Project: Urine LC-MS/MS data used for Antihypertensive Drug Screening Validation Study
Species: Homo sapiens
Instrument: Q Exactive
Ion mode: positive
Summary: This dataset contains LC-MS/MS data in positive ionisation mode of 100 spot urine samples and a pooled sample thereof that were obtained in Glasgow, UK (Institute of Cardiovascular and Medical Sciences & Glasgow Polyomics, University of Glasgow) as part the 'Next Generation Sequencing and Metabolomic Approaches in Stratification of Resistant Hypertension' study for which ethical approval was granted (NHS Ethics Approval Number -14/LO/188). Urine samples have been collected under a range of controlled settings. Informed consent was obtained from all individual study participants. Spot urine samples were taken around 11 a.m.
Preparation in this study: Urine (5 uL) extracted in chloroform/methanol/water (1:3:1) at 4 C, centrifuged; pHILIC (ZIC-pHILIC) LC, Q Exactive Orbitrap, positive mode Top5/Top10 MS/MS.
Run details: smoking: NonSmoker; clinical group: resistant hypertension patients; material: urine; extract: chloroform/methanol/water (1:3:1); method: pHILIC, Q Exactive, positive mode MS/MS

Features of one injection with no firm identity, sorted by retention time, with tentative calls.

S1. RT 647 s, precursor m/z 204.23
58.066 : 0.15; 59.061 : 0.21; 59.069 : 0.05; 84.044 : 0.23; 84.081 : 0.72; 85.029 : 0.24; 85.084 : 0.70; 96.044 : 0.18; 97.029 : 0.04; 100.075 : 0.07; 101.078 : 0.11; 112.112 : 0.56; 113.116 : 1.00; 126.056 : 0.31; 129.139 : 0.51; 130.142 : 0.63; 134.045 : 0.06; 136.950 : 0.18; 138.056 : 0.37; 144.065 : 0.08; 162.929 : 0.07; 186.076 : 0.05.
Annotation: Unassigned.

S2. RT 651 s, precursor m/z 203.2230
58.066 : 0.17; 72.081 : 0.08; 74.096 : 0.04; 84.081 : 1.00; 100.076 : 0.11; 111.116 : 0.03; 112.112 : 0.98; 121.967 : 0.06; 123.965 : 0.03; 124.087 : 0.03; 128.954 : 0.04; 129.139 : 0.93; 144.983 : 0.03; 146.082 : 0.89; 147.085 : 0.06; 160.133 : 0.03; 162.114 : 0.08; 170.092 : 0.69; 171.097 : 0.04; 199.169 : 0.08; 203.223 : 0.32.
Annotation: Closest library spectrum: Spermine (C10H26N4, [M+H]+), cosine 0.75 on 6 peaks; too weak to name it. Small ions: 129.139 C7H17N2+, 72.081 C4H10N+, 58.066 C3H8N+.

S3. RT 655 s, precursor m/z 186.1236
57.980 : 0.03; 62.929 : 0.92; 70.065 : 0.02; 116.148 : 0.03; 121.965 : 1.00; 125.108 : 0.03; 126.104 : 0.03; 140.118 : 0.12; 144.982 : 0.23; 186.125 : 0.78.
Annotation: Small ions: 140.118 C7H14N3+.

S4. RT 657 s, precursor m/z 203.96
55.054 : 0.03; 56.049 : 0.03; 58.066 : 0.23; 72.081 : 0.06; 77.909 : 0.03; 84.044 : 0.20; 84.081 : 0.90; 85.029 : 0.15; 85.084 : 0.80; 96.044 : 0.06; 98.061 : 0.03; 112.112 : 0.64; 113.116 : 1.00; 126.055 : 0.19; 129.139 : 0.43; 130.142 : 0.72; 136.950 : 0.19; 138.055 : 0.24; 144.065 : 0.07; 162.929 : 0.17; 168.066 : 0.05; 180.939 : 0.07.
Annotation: No confident match or formula.

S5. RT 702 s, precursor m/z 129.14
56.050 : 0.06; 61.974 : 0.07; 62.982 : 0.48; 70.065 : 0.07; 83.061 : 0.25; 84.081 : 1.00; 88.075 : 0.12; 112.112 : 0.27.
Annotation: Small ions: 112.112 C7H14N+, 84.081 C5H10N+, 70.065 C4H8N+, 56.050 C3H6N+.

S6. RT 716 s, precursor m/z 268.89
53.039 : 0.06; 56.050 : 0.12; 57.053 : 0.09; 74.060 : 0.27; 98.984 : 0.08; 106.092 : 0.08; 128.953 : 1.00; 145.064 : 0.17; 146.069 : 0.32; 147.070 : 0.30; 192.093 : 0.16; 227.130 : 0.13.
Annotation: Small ions: 56.050 C3H6N+, 53.039 C4H5+.

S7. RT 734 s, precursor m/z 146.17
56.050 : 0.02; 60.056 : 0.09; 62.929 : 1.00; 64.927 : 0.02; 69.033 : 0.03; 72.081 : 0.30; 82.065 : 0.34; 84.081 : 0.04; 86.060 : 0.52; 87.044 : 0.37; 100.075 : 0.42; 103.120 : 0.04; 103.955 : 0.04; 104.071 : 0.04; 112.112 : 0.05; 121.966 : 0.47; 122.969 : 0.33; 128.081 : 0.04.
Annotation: No annotation.

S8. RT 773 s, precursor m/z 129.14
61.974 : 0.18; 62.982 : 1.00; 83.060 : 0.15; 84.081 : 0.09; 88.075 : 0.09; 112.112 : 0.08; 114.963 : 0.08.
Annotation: Small ions: 112.112 C7H14N+, 84.081 C5H10N+.

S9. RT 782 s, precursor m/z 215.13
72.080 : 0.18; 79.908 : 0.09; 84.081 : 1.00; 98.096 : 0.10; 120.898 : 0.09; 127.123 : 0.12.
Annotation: Small ions: 127.123 C7H15N2+, 98.096 C6H12N+, 84.081 C5H10N+, 72.080 C4H10N+.

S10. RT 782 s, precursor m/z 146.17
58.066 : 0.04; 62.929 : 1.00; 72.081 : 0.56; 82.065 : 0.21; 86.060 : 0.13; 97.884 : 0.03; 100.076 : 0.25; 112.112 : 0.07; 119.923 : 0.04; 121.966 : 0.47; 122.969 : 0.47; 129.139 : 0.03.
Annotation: Unassigned.

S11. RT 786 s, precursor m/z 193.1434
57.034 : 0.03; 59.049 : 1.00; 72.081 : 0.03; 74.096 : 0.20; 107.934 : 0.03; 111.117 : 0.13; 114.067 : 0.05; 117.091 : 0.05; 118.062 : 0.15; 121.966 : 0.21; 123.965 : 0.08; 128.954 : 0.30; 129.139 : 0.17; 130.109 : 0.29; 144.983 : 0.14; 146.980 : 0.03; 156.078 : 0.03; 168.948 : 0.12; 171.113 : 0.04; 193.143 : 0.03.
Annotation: Small ions: 129.139 C7H17N2+, 117.091 C6H13O2+, 74.096 C4H12N+, 59.049 C3H7O+.

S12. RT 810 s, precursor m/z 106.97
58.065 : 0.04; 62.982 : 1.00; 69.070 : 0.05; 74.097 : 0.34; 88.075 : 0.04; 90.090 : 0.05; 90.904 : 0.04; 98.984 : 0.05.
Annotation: Not annotated.

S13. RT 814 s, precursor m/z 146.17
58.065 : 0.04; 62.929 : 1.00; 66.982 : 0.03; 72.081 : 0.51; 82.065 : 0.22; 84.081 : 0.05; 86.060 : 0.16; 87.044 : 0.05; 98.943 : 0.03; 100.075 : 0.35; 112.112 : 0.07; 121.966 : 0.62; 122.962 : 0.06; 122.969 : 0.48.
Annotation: Unknown.

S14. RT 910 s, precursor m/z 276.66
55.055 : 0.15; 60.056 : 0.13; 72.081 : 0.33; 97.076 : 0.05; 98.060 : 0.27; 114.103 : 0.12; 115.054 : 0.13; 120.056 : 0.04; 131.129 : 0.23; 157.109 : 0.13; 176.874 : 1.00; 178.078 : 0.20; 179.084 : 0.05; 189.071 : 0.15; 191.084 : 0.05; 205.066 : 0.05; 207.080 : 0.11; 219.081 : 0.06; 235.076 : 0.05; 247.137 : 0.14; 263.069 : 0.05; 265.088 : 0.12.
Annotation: Small ions: 72.081 C4H10N+, 55.055 C4H7+.

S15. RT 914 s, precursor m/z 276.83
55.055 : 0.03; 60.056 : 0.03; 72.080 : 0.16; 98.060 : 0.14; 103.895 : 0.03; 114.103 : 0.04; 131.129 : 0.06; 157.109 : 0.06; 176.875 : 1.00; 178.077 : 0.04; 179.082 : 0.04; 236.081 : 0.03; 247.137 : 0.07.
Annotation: Small ions: 72.080 C4H10N+.
